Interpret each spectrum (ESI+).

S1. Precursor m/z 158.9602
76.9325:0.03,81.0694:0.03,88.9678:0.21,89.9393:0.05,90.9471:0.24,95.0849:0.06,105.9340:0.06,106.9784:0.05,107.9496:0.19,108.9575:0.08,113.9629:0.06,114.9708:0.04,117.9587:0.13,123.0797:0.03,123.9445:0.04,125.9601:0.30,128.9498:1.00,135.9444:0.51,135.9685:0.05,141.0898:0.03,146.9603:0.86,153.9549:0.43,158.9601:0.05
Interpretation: Likely inorganic or metal-containing ion. (p = 0.80). Observed at 2.7 min.

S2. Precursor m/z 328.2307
89.0591:0.79 C4H9O2+,133.0850:0.62 C6H13O3+,177.1109:0.23 C8H17O4+,195.1213:0.05 C8H19O5+,239.1472:0.04 C10H23O6+ (C4H11NO lost),283.1732:1.00 C12H27O7+ (C2H7N lost),328.2308:0.08 precursor
Interpretation: Tentatively CCOCCOCCOCCOCCOCCOCCO (C14H30O7, [M+NH4]+). Class: Organooxygen compounds. (p = 0.63). Observed at 2.7 min.
Possible structures for C14H30O7 [M+NH4]+ (probability): CCOCCOCCOCCOCCOCCOCCO: 63%; none of these: 37%

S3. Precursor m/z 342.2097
75.0438:0.07 C3H7O2+,81.0697:0.07 C6H9+,86.0961:0.11,87.0435:0.48 C4H7O2+,89.0590:0.42 C4H9O2+,98.0960:0.16,99.0433:0.09 C5H7O2+,100.1113:0.57,103.0383:0.72 C4H7O3+,117.0543:0.30 C5H9O3+,129.1011:0.08,131.0696:0.24 C6H11O3+,133.0852:0.37 C6H13O3+,147.0646:0.30 C6H11O4+,151.0954:0.21 C6H15O4+,163.0959:0.10 C7H15O4+,175.0957:0.30 C8H15O4+,177.1103:0.10 C8H17O4+,179.0697:0.09 C10H11O3+,191.0898:0.54,195.1219:0.16 C8H19O5+,198.1481:0.22 C11H20NO2+,209.1637:0.25,212.9848:0.08,214.9749:0.16,226.1421:0.26 C12H20NO3+,227.1743:0.23,279.1424:0.54 C12H23O7+ (C2H9NO lost),282.8590:0.14,295.8910:1.00,297.1526:0.40 C12H25O8+ (C2H7N lost),306.8600:0.07,324.1460:0.09,324.1803:0.21,324.2614:0.35,342.2130:0.31 precursor
Interpretation: Ion formula probably C14H32NO8+. (p = 0.79). Observed at 2.7 min.

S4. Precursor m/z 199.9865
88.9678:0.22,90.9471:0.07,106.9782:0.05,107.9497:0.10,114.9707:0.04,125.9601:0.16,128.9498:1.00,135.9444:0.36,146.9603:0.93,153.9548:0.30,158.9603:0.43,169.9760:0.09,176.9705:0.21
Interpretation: Likely inorganic or metal-containing ion. (p = 0.80). Observed at 2.8 min.

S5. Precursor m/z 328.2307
89.0591:0.77 C4H9O2+,133.0850:0.62 C6H13O3+,177.1109:0.22 C8H17O4+,195.1212:0.05 C8H19O5+,239.1472:0.05 C10H23O6+ (C4H11NO lost),283.1732:1.00 C12H27O7+ (C2H7N lost),328.2310:0.08 precursor
Interpretation: Tentatively CCOCCOCCOCCOCCOCCOCCO (C14H30O7, [M+NH4]+). (p = 0.63). Observed at 2.8 min.
Possible structures for C14H30O7 [M+NH4]+ (probability): CCOCCOCCOCCOCCOCCOCCO: 63%; none of these: 37%

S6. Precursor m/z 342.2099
75.0439:0.05 C3H7O2+,86.0961:0.05,87.0436:0.34 C4H7O2+,89.0592:0.63 C4H9O2+,103.0383:0.93 C4H7O3+,103.0746:0.06 C5H11O2+,107.0697:0.03,117.0538:0.11 C5H9O3+,131.0694:0.39 C6H11O3+,133.0850:0.44 C6H13O3+,147.0643:0.13 C6H11O4+,151.0954:0.07 C6H15O4+,163.0955:0.11 C7H15O4+,165.1114:0.04 C7H17O4+,175.0953:0.24 C8H15O4+,177.1110:0.22 C8H17O4+,191.0900:0.20,193.1060:0.03,195.1214:0.06 C8H19O5+,207.1222:0.04 C9H19O5+,235.1168:0.05,251.1473:0.13 C11H23O6+ (C3H9NO2 lost),269.1575:0.21 C11H25O7+ (C3H7NO lost),279.1419:0.11 C12H23O7+ (C2H9NO lost),297.1525:1.00 C12H25O8+ (C2H7N lost),307.1369:0.03,324.2631:0.03,342.2126:0.12 precursor
Interpretation: Tentatively CCOC(=O)COCCOCCOCCOCCOCCO or a related isomer (C14H28O8, [M+NH4]+). (p = 0.51). Observed at 2.8 min.
Possible structures for C14H28O8 [M+NH4]+ (probability): CCOC(=O)COCCOCCOCCOCCOCCO: 42%; none of these: 58%

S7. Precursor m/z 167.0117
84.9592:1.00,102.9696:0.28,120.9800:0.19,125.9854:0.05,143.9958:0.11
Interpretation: Likely inorganic or metal-containing ion. (p = 0.80). Observed at 2.7 min.

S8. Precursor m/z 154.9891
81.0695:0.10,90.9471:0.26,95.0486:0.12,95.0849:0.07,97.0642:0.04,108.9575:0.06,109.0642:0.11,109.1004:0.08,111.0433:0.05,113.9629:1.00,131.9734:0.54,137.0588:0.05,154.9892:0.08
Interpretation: Reads as iron adduct ion (FeC4H7N2O+). (p = 0.92). Observed at 2.8 min.

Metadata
Source given for the study: environmental samples
Instrument: Q Exactive
Preparation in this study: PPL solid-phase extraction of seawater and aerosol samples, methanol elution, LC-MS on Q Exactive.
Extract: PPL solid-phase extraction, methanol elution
Time: bloom 2B
Project: IIN - MART2018 Sea Spray Aerosol
